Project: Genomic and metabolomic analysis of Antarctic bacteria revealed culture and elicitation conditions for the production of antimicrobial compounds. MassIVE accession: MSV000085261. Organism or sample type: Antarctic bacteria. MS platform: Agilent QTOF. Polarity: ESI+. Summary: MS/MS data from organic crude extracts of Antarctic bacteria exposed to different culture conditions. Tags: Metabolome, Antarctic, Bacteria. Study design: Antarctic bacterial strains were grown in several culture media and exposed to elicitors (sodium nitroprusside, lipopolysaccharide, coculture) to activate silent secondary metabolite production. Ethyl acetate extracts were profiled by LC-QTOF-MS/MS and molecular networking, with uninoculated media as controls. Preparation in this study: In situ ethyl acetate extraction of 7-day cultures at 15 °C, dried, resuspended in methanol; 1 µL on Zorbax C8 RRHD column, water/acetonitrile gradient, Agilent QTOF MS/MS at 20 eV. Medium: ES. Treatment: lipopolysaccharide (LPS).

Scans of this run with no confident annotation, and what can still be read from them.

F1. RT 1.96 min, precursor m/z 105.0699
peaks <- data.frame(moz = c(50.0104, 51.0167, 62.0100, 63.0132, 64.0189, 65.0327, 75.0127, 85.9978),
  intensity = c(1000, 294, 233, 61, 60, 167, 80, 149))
Ion formula C8H9+; adduct and structure open. Some main peaks are unassigned, so the spectrum may be mixed.

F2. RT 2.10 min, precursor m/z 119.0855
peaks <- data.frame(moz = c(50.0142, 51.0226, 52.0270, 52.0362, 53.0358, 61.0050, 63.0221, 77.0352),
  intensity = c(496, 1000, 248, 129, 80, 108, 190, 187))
Losses from the precursor: C4H8 to 63.0221, C5H8 to 51.0226. Ion formula C9H11+; adduct and structure open. This scan alone may not settle the call.

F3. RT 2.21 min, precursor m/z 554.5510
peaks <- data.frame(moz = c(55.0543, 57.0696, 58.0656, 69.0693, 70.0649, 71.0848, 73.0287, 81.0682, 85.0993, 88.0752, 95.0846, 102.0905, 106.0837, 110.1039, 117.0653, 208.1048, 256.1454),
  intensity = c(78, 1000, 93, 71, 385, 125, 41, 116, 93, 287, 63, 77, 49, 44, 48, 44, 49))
Assigned ions: 71.0848 C5H11+, 57.0696 C4H9+. Best ion formula, uncertain: C35H72NO3+.

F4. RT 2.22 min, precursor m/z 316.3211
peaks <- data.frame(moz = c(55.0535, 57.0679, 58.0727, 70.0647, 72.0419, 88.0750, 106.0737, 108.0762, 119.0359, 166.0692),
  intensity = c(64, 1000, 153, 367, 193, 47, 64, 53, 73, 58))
Ion formula C19H42NO2+; adduct and structure open. This scan alone may not settle the call. Some main peaks are unassigned, so the spectrum may be mixed.

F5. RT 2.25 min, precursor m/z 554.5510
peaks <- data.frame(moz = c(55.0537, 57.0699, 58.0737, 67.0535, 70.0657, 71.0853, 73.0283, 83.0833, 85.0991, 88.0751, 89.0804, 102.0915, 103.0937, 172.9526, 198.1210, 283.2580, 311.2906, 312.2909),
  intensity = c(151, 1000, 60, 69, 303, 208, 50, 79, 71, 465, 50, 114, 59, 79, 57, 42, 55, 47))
Peaks explained: 311.2906 C20H39O2+, 73.0283 C3H5O2+, 71.0853 C5H11+, 67.0535 C5H7+, 57.0699 C4H9+, 55.0537 C4H7+. Best ion formula, uncertain: C35H72NO3+.

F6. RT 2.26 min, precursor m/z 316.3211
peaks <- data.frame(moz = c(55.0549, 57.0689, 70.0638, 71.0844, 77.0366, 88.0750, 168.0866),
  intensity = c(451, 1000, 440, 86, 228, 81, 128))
Fragments: 57.0689 C4H9+, 55.0549 C4H7+. Tentatively 2-[2-hydroxyethyl(pentadecyl)amino]ethanol, CCCCCCCCCCCCCCCN(CCO)CCO or a related isomer (C19H41NO2, [M+H]+).
Structure candidates for C19H41NO2 [M+H]+, most likely first: 2-[2-hydroxyethyl(pentadecyl)amino]ethanol, CCCCCCCCCCCCCCCN(CCO)CCO 0.53; none of these 0.47

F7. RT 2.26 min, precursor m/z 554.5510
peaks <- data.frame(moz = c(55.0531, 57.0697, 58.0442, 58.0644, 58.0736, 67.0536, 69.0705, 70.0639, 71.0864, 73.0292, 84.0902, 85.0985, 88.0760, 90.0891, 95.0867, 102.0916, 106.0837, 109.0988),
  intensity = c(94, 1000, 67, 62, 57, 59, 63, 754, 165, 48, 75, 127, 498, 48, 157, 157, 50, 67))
Fragment formulas: 95.0867 C7H11+, 71.0864 C5H11+, 57.0697 C4H9+, 55.0531 C4H7+. Best ion formula, uncertain: C35H72NO3+.

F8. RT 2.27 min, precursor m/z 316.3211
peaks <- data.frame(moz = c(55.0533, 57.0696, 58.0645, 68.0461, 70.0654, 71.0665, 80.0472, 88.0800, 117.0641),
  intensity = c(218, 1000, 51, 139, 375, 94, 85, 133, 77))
Main product ions: 70.0654 C4H8N+, 57.0696 C4H9+, 55.0533 C4H7+. Tentatively 2-[2-hydroxyethyl(pentadecyl)amino]ethanol, CCCCCCCCCCCCCCCN(CCO)CCO or a related isomer (C19H41NO2, [M+H]+).
Structure candidates for C19H41NO2 [M+H]+, most likely first: 2-[2-hydroxyethyl(pentadecyl)amino]ethanol, CCCCCCCCCCCCCCCN(CCO)CCO 0.54; none of these 0.46

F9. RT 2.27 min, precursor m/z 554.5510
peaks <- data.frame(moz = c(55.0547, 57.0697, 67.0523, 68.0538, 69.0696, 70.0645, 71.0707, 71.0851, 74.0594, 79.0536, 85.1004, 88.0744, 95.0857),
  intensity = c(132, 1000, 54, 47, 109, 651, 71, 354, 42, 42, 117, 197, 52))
Fragment formulas: 71.0851 C5H11+, 57.0697 C4H9+. Best ion formula, uncertain: C35H72NO3+.

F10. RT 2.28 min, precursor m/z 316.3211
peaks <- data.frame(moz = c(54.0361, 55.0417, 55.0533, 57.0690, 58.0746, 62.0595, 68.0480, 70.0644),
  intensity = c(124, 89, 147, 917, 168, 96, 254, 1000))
Fragment formulas: 70.0644 C4H8N+, 68.0480 C4H6N+, 57.0690 C4H9+. Tentatively 2-[2-hydroxyethyl(pentadecyl)amino]ethanol, CCCCCCCCCCCCCCCN(CCO)CCO or a related isomer (C19H41NO2, [M+H]+).
Structure candidates for C19H41NO2 [M+H]+, most likely first: 2-[2-hydroxyethyl(pentadecyl)amino]ethanol, CCCCCCCCCCCCCCCN(CCO)CCO 0.56; none of these 0.44

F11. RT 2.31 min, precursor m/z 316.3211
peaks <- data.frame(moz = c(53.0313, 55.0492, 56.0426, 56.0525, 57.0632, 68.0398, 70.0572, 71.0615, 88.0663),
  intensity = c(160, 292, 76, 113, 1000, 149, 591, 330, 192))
Ion formula C19H42NO2+; adduct and structure open. This scan alone may not settle the call. Some main peaks are unassigned, so the spectrum may be mixed.

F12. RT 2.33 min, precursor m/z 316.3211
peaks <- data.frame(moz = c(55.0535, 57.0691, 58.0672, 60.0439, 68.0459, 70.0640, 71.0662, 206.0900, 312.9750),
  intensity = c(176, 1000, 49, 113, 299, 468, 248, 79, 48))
Assigned ions: 70.0640 C4H8N+, 60.0439 C2H6NO+, 57.0691 C4H9+, 55.0535 C4H7+. Tentatively 2-[2-hydroxyethyl(pentadecyl)amino]ethanol, CCCCCCCCCCCCCCCN(CCO)CCO or a related isomer (C19H41NO2, [M+H]+). Likely class: Organonitrogen compounds.
Structure candidates for C19H41NO2 [M+H]+, most likely first: 2-[2-hydroxyethyl(pentadecyl)amino]ethanol, CCCCCCCCCCCCCCCN(CCO)CCO 0.54; none of these 0.46

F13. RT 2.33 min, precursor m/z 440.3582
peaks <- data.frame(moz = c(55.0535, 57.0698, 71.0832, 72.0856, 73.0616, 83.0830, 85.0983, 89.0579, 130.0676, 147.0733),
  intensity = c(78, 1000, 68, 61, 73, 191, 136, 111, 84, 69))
Tentatively CCCCCCCCCCOCCOCCOCCOCCOCCOCCO or a related isomer (C22H46O7, [M+NH4]+). This scan alone may not settle the call.
Structure candidates for C22H46O7 [M+NH4]+, most likely first: CCCCCCCCCCOCCOCCOCCOCCOCCOCCO 0.65; none of these 0.35

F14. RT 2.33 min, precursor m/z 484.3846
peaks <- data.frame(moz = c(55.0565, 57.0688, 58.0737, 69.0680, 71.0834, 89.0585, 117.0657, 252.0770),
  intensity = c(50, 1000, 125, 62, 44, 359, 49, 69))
Assigned ions: 89.0585 C4H9O2+, 69.0680 C5H9+, 57.0688 C4H9+. C24H54NO8+; most likely C24H50O8 as [M+NH4]+. No structure assigned. Likely class: Organooxygen compounds.
Structure candidates for C24H50O8 [M+NH4]+, most likely first: CCCCCCCCCCOCCOCCOCCOCCOCCOCCOCCO 0.50; CC(C)CCCCCCCOCCOCCOCCOCCOCCOCCOCCO 0.05; CCCCCCCCOCCOCCOCCOCCOCCOCCOCCOCC 0.04; none of these 0.41

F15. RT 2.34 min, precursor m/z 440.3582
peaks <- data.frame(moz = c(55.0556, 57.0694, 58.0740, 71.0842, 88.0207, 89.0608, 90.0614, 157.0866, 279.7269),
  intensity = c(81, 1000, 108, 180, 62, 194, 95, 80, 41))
Main product ions: 157.0866 C8H13O3+, 89.0608 C4H9O2+, 71.0842 C5H11+, 57.0694 C4H9+, 55.0556 C4H7+. C22H50NO7+; most likely C22H46O7 as [M+NH4]+. No structure assigned.
Structure candidates for C22H46O7 [M+NH4]+, most likely first: CCCCCCCCCCOCCOCCOCCOCCOCCOCCO 0.50; none of these 0.50

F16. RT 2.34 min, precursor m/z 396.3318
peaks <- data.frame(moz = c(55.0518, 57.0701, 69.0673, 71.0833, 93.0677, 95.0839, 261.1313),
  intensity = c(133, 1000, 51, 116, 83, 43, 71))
C20H46NO6+; most likely C20H42O6 as [M+NH4]+. No structure assigned. This scan alone may not settle the call.
Structure candidates for C20H42O6 [M+NH4]+, most likely first: 2-[2-[2-[2-(2-decoxyethoxy)ethoxy]ethoxy]ethoxy]ethanol, CCCCCCCCCCOCCOCCOCCOCCOCCO 0.27; CCCCCCC(C)CCOCCOCCOCCOCCOCCO 0.04; none of these 0.69

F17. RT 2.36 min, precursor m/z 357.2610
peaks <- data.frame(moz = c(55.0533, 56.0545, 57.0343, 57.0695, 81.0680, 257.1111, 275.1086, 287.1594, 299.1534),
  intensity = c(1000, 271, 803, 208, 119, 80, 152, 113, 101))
Fragments: 81.0680 C6H9+, 57.0695 C4H9+, 57.0343 C3H5O+, 55.0533 C4H7+. Best ion formula, uncertain: C20H37O5+.
Structure candidates for C20H36O5 [M+H]+, most likely first: C=CCCCCOCC(COCCCCC1CO1)OC1CCCCO1 0.12; none of these 0.88

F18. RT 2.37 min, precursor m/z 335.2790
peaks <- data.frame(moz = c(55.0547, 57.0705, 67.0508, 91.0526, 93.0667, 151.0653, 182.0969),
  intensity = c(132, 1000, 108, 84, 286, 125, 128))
C18H39O5+; most likely C18H38O5 as [M+H]+. No structure assigned. This scan alone may not settle the call.
Structure candidates for C18H38O5 [M+H]+, most likely first: 2-[2-[2-(2-decoxyethoxy)ethoxy]ethoxy]ethanol, CCCCCCCCCCOCCOCCOCCOCCO 0.42; 2-[2-[2-[2-(3-methylnonoxy)ethoxy]ethoxy]ethoxy]ethanol, CCCCCCC(C)CCOCCOCCOCCOCCO 0.05; none of these 0.53

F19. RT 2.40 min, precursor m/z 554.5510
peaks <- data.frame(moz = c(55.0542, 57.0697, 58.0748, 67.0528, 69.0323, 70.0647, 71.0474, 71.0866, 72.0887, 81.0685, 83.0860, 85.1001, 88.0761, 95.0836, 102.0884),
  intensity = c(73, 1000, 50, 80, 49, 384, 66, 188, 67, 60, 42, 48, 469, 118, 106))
Fragments: 71.0866 C5H11+, 57.0697 C4H9+. Best ion formula, uncertain: C35H72NO3+.

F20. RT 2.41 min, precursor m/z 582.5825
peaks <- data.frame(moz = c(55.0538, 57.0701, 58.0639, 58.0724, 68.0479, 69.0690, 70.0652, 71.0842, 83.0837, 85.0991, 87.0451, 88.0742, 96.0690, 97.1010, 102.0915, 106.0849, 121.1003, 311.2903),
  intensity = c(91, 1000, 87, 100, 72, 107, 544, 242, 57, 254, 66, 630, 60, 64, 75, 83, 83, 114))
Formula candidates: C37H76NO3+ (score 0.56, explains 83%). Top candidate: [M+H]+ of C37H75NO3. Under C37H76NO3+: fragment formulas: 311.2903 C20H39O2+, 88.0742 C4H10NO+, 71.0842 C5H11+, 70.0652 C4H8N+, 69.0690 C5H9+, 57.0701 C4H9+. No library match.

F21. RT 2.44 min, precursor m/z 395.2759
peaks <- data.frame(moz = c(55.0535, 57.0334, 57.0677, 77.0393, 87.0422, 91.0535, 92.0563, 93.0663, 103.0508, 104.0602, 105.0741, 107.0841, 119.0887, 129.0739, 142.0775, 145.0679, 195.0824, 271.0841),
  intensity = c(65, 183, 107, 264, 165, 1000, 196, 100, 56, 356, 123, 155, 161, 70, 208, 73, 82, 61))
C23H39O5+; most likely C23H38O5 as [M+H]+. No structure assigned. This scan alone may not settle the call.
Structure candidates for C23H38O5 [M+H]+, most likely first: Gemeprost, CCCCC(C)(C)C(O)C=CC1C(O)CC(=O)C1CCCCC=CC(=O)OC 0.18; none of these 0.82

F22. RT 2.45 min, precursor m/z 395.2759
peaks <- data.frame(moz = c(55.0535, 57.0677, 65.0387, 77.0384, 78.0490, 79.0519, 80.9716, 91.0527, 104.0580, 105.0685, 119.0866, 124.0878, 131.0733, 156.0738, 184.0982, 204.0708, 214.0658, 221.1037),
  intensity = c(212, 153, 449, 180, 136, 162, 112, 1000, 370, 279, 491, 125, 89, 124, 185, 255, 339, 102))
C23H39O5+; most likely C23H38O5 as [M+H]+. No structure assigned. This scan alone may not settle the call.
Structure candidates for C23H38O5 [M+H]+, most likely first: Gemeprost, CCCCC(C)(C)C(O)C=CC1C(O)CC(=O)C1CCCCC=CC(=O)OC 0.18; none of these 0.82

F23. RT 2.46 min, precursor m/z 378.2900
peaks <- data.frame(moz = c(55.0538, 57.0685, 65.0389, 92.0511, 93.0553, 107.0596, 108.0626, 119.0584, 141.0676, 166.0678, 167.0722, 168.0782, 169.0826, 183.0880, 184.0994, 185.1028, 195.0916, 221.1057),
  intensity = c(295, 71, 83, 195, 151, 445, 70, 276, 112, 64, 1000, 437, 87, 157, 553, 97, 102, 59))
By mass alone: 65.0389 C5H5+, 57.0685 C4H9+, 55.0538 C4H7+. No formula scored well. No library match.

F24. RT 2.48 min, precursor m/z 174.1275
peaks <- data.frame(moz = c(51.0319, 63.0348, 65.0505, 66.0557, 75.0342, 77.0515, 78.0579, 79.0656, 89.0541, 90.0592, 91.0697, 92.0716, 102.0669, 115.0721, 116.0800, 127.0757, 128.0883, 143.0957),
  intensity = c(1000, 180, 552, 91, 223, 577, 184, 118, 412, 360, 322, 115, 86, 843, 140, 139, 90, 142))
Ion formula C12H16N+; adduct and structure open. This scan alone may not settle the call. Some main peaks are unassigned, so the spectrum may be mixed.

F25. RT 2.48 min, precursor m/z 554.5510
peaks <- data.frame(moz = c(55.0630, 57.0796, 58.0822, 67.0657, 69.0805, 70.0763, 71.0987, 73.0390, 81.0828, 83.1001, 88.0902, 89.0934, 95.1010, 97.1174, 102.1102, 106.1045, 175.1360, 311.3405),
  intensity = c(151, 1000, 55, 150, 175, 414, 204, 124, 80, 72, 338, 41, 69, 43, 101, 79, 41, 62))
Best ion formula, uncertain: C35H72NO3+. This scan alone may not settle the call. Some main peaks are unassigned, so the spectrum may be mixed.
